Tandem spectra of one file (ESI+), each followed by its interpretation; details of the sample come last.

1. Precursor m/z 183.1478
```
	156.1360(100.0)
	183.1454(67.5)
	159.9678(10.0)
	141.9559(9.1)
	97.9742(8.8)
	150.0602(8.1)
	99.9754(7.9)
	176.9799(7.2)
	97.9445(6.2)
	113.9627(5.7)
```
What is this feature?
Neutral losses: HCN to 156.1360. Tentative formulas, best first: C10H19N2O+, score 0.12. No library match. It comes off at 293 s.

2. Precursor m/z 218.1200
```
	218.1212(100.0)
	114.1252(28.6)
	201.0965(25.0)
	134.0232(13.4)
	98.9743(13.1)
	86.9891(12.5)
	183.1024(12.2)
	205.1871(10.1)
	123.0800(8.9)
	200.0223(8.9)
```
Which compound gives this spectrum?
Tentative composition C10H20NO2S+. A better scan would help confirm this. It comes off at 296 s.

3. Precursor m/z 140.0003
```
	98.9745(100.0) = H3O4S+ loss of C2H3N
	98.9089(9.7)
	118.9683(9.3)
	113.9837(7.2)
	116.9836(6.5)
	99.0032(5.0)
```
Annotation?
Tentative composition C2H6NO4S+. A better scan would help confirm this. (p = 0.78). It comes off at 306 s.

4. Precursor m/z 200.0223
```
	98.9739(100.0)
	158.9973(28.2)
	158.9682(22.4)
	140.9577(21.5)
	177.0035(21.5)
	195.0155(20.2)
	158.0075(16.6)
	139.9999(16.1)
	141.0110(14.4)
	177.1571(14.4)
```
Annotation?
Likely calcium adduct ion: CaC6H10NO4+. A better scan would help confirm this. (p = 0.93). It comes off at 307 s.

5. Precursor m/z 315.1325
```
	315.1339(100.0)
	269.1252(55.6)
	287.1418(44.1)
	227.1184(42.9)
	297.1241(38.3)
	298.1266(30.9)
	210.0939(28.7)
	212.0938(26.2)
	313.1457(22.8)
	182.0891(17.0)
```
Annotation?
C17H19N2O4+; most likely C17H18N2O4 as [M+H]+. No structure assigned. It comes off at 309 s.

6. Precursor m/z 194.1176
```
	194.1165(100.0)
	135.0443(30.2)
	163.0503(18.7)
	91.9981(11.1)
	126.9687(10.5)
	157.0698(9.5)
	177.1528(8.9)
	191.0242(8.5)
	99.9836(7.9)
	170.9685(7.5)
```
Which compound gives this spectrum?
Tentative composition C11H16NO2+. It comes off at 314 s.

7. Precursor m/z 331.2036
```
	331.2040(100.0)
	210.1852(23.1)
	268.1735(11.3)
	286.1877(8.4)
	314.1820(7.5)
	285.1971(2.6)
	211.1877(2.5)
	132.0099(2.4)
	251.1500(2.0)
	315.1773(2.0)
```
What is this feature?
Neutral losses: CH2O2 to 285.1971. No confident formula. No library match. It comes off at 317 s.

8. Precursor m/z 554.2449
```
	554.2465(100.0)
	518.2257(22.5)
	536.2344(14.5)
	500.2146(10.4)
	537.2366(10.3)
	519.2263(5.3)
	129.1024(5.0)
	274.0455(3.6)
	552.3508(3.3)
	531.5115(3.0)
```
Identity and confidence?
Neutral losses: H2O to 536.2344. Small ions: 129.1024 C6H13N2O+. No confident formula. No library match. It comes off at 319 s.

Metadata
Sample origin: Mus musculus
Acquired on: maXis
Data set: CalTech murine model autism study
